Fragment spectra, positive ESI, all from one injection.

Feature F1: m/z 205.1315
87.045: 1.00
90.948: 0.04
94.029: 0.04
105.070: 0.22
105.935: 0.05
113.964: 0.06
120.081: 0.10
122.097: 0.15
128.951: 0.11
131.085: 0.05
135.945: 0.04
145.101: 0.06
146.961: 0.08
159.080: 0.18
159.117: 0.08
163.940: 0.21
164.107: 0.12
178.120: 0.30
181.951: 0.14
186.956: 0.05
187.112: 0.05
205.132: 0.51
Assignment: Reads as inorganic or metal-containing ion. A better scan would help confirm this. (p = 0.78). Elutes at 4.6 min.

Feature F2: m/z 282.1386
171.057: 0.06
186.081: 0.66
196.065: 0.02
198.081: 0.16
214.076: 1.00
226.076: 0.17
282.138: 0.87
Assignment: Mass differences fit C4H8 to 226.076, C5H8 to 214.076. Elutes at 4.7 min.

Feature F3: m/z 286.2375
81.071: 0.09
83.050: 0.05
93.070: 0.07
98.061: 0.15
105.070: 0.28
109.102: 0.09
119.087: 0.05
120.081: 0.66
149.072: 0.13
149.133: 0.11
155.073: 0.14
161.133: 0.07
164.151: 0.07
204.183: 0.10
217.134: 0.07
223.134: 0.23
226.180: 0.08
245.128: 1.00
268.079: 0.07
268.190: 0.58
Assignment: Unassigned. Elutes at 4.7 min.

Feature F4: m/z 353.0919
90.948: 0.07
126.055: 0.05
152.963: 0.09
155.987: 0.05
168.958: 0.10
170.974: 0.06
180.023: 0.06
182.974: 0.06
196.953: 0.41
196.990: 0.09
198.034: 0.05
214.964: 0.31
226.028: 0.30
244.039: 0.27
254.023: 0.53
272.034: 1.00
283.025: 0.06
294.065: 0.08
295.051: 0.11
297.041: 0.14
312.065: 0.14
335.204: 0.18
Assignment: Reads as iron adduct ion (FeC15H23NO5+). (p = 0.83). Elutes at 4.7 min.

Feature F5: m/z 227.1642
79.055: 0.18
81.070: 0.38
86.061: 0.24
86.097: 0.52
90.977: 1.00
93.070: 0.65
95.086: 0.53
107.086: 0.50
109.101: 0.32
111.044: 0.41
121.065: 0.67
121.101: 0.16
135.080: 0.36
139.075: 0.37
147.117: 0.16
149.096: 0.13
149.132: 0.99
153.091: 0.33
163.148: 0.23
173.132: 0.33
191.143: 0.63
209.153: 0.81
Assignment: Mass differences fit H2O to 209.153, 2 H2O to 191.143, 3 H2O to 173.132, CH2O2 + H2O to 163.148. By mass alone: 163.148 C12H19+, 149.132 C11H17+, 121.101 C9H13+, 111.044 C6H7O2+, 109.101 C8H13+, 107.086 C8H11+, 95.086 C7H11+, 93.070 C7H9+, 81.070 C6H9+, 79.055 C6H7+. Elutes at 4.7 min.

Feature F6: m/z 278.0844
90.977: 0.03
98.006: 0.02
99.027: 0.02
126.037: 1.00 <C6H8NS+>
144.048: 0.04 <C6H10NOS+>
183.912: 0.04
213.922: 0.19
231.933: 0.04
236.938: 0.04
237.146: 0.04
278.084: 0.19 <C14H16NO3S+ (precursor)>
Assignment: Ion C14H16NO3S+, likely [M+H]+ of C14H15NO3S; structure open. (p = 0.89). Elutes at 4.8 min.
Ranked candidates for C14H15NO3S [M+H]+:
  Acaromyester A, Cc1ncsc1CCOC(=O)Cc1ccc(O)cc1 0.39
  Cc1ncsc1CCOc1ccc2c(c1)OCC2O 0.03
  none of these 0.58

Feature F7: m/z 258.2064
81.070: 0.08 <C6H9+>
107.050: 0.09 <C7H7O+>
111.081: 0.11 <C7H11O+>
113.060: 0.09 <C6H9O2+>
119.086: 0.08 <C9H11+>
121.102: 0.07 <C9H13+>
123.117: 0.13 <C9H15+>
133.065: 0.09 <C9H9O+>
135.117: 0.15 <C10H15+>
143.070: 0.08 <C7H11O3+>
145.101: 0.14 <C11H13+>
149.132: 0.10 <C11H17+>
151.075: 0.07
154.123: 0.08 <C9H16NO+>
159.117: 0.10 <C12H15+ loss of C2H13NO3>
163.112: 0.36 <C11H15O+ loss of C3H13NO2>
177.127: 0.16 <C12H17O+ loss of C2H11NO2>
181.121: 0.20
195.138: 0.58 <C12H19O2+ loss of C2H9NO>
205.122: 0.28
223.133: 1.00
241.142: 0.25
Assignment: Ion formula C14H28NO3+; adduct and structure open. (p = 0.92). Elutes at 4.8 min.

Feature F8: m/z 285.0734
81.070: 0.14 <C6H9+>
83.050: 0.15 <C5H7O+>
93.070: 0.04
95.086: 0.19 <C7H11+>
105.070: 0.08 <C8H9+>
107.086: 0.12 <C8H11+>
109.101: 0.11
111.044: 0.54 <C6H7O2+>
119.086: 0.09 <C9H11+>
121.101: 0.07
123.117: 0.07
133.026: 0.03
133.101: 0.08 <C10H13+>
135.117: 0.03
147.117: 0.14
149.132: 0.02
161.132: 0.06
163.148: 0.18
175.037: 1.00 <C8H8NaO3+>
203.179: 0.31
221.190: 0.14
285.073: 0.32 <C14H14NaO5+ (precursor)>
Assignment: Tentative composition C14H14NaO5+. (p = 0.51). Elutes at 4.8 min.

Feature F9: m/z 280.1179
83.050: 0.18 <C5H7O+>
111.044: 1.00 <C6H7O2+>
133.014: 0.05 <C4H5O5+>
161.009: 0.24
199.075: 0.05 <C13H11O2+ loss of CH7NO3>
245.081: 0.02
Assignment: Tentative composition C14H18NO5+. (p = 0.87). Elutes at 4.9 min.

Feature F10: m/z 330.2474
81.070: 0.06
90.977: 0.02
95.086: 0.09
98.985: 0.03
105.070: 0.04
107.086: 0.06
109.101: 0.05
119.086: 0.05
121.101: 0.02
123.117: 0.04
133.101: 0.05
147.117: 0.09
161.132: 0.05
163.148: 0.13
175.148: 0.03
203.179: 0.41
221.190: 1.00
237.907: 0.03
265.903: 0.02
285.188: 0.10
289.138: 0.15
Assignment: By mass alone: 107.086 C8H11+, 95.086 C7H11+, 81.070 C6H9+. Elutes at 4.9 min.

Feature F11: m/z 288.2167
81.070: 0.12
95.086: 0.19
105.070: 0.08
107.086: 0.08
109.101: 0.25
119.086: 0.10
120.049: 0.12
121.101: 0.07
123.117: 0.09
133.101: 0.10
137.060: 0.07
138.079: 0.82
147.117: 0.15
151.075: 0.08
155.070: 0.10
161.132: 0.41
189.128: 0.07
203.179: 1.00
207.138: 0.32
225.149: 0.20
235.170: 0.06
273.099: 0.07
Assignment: Tentative composition C15H30NO4+. A better scan would help confirm this. Elutes at 4.9 min.

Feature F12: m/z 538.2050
118.087: 0.02
208.094: 0.07 <C9H15NNaO3+>
252.120: 1.00 <C11H19NNaO4+>
291.062: 0.03
309.073: 0.46 <C16H14NaO5+>
538.204: 0.23 <C27H33NNaO9+ (precursor)>
Assignment: [M+Na]+ of C27H33NO9; a weak lead is Actinoflavoside, CC(O)C(C)C(=O)NC1CC(Oc2cc(CO)c3c(c2O)OC(c2ccccc2)CC3=O)OC(C)C1O or something close to it. Class: Flavonoids. (p = 0.52). Elutes at 5.0 min.
Ranked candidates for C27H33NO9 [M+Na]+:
  Actinoflavoside, CC(O)C(C)C(=O)NC1CC(Oc2cc(CO)c3c(c2O)OC(c2ccccc2)CC3=O)OC(C)C1O 0.45
  none of these 0.55

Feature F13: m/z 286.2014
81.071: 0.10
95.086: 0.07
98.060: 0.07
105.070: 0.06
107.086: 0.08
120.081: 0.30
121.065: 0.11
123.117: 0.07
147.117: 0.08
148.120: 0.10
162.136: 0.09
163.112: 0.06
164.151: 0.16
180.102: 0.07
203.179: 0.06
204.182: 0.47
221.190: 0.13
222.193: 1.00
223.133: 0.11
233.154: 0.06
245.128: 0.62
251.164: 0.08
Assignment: Tentative composition C15H28NO4+. A better scan would help confirm this. Much of the strong signal is not assigned to this ion. Elutes at 5.0 min.

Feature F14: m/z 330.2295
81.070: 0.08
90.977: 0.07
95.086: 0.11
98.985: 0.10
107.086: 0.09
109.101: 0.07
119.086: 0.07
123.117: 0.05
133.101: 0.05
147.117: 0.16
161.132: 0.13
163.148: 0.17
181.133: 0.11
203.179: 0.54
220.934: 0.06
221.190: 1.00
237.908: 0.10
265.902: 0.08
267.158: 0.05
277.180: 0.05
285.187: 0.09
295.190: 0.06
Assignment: By mass alone: 163.148 C12H19+, 123.117 C9H15+, 119.086 C9H11+, 109.101 C8H13+, 107.086 C8H11+, 95.086 C7H11+. Elutes at 5.0 min.

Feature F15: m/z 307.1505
86.097: 0.03
90.977: 0.02
120.045: 0.18 <C7H6NO+>
146.063: 0.84 <C6H12NOS+>
148.039: 0.04
151.075: 0.04 <C9H11O2+>
160.079: 1.00 <C7H14NOS+>
216.139: 0.03
223.093: 0.06 <C8H19N2OS2+ loss of C5H8O>
244.134: 0.02
247.130: 0.06 <C11H23N2S2+ loss of C2H4O2>
262.143: 0.07
307.151: 0.65 <C13H27N2O2S2+ (precursor)>
Assignment: Ion C13H27N2O2S2+, likely [M+H]+ of C13H26N2O2S2; structure open. (p = 0.80). Elutes at 5.0 min.
Ranked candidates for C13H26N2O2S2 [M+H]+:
  CC(C)CC(=O)NCCSSCCNC(=O)C(C)C (in silico) 0.09
  CCCCC(=O)NCCSSCCNC(=O)CCC (in silico) 0.03
  none of these 0.88

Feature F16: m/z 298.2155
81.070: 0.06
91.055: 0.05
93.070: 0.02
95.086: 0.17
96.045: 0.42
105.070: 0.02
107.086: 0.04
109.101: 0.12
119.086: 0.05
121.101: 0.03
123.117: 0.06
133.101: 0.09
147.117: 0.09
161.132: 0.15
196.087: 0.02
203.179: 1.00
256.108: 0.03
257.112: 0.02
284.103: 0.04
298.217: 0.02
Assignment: By mass alone: 161.132 C12H17+, 147.117 C11H15+, 133.101 C10H13+, 123.117 C9H15+, 109.101 C8H13+, 96.045 C5H6NO+, 95.086 C7H11+, 91.055 C7H7+, 81.070 C6H9+. Formula candidates: C20H28NO+ (score 0.43, explains 88%). Elutes at 5.0 min.

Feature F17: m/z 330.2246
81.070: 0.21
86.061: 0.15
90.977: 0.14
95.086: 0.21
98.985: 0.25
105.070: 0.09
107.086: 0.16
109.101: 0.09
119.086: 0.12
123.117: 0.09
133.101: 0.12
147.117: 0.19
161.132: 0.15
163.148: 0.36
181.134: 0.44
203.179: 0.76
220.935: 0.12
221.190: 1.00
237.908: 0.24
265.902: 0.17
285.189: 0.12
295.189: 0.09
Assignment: By mass alone: 163.148 C12H19+, 161.132 C12H17+, 147.117 C11H15+, 133.101 C10H13+, 123.117 C9H15+, 119.086 C9H11+, 109.101 C8H13+, 107.086 C8H11+, 105.070 C8H9+, 95.086 C7H11+, 86.061 C4H8NO+, 81.070 C6H9+. Elutes at 5.0 min.

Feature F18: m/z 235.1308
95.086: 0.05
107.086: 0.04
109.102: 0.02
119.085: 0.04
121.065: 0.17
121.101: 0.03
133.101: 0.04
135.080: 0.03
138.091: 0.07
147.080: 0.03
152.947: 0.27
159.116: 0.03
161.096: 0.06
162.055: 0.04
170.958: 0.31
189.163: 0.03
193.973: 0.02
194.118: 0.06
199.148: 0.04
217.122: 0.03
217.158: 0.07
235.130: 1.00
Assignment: Ion formula C12H20NaO3+; adduct and structure open. This ion alone may not settle the call. Elutes at 5.1 min.

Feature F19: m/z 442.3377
99.081: 0.05 <C6H11O+>
101.096: 0.03
115.075: 0.11 <C6H11O2+>
117.091: 1.00 <C6H13O2+>
175.133: 0.43 <C9H19O3+>
199.053: 0.05
233.175: 0.17 <C12H25O4+>
251.185: 0.04 <C12H27O5+>
291.217: 0.03
425.310: 0.16 <C21H45O8+ loss of NH3>
442.332: 0.16 <C21H48NO8+ (precursor)>
Assignment: Likely PPG (7), CC(O)COC(C)COC(C)COC(C)COC(C)COC(C)COC(C)CO (C21H44O8, [M+NH4]+). (p = 0.76). Elutes at 5.1 min.
Ranked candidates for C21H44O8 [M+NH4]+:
  PPG (7), CC(O)COC(C)COC(C)COC(C)COC(C)COC(C)COC(C)CO 0.76
  CC(O)COCC(C)OCC(C)OCC(C)OCC(C)OCC(C)OCC(C)O 0.04
  none of these 0.20

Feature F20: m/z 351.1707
118.065: 0.19 <C8H8N+>
130.065: 1.00 <C9H8N+>
144.081: 0.50 <C10H10N+>
158.096: 0.05 <C11H12N+>
160.075: 0.04
168.080: 0.03
170.096: 0.07 <C12H12N+>
172.076: 0.79 <C11H10NO+>
186.091: 0.10 <C12H12NO+>
190.086: 0.92 <C11H12NO2+>
204.102: 0.18 <C12H14NO2+>
214.050: 0.05 <C12H8NO3+>
216.102: 0.15 <C13H14NO2+>
234.112: 0.05 <C13H16NO3+>
253.195: 0.07
255.209: 0.03
269.227: 0.04
279.211: 0.07
297.221: 0.25
315.075: 0.05
315.232: 0.04
333.087: 0.07
Assignment: [M+H]+ of C21H22N2O3; a weak lead is OCCc1c(C(c2c[nH]c3ccccc23)C(O)CO)[nH]c2ccccc12 or something close to it. (p = 0.50). Elutes at 5.1 min.
Ranked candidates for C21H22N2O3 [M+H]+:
  OCCc1c(C(c2c[nH]c3ccccc23)C(O)CO)[nH]c2ccccc12 0.39
  5,5-bis(1H-indol-3-yl)pentane-1,2,3-triol, OCC(O)C(O)CC(c1c[nH]c2ccccc12)c1c[nH]c2ccccc12 0.14
  none of these 0.47

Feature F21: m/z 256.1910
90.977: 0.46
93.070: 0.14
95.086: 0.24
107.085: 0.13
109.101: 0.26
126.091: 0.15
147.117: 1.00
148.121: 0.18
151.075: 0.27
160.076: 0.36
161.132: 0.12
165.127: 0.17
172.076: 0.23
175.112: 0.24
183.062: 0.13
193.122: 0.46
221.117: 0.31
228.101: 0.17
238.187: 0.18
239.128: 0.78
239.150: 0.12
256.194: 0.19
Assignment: Ion C14H26NO3+, likely [M+NH4]+ of C14H22O3; structure open. Elutes at 5.1 min.

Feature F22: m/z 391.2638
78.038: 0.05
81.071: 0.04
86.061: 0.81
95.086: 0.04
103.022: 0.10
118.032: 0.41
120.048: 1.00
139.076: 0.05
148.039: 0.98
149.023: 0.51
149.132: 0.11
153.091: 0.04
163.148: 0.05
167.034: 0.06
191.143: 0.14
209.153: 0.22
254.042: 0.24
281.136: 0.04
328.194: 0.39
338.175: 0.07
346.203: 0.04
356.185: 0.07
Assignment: By mass alone: 163.148 C12H19+, 149.132 C11H17+, 139.076 C8H11O2+, 86.061 C4H8NO+. Elutes at 5.2 min.

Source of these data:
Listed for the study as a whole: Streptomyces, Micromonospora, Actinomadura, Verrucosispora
Acquired on: Q Exactive
Strain: PTE-040
Medium: medium A1
Extract: ethyl acetate
Time: 7 days
Material: bacterial culture crude extract
Method: Q Exactive, C18, positive mode
Project: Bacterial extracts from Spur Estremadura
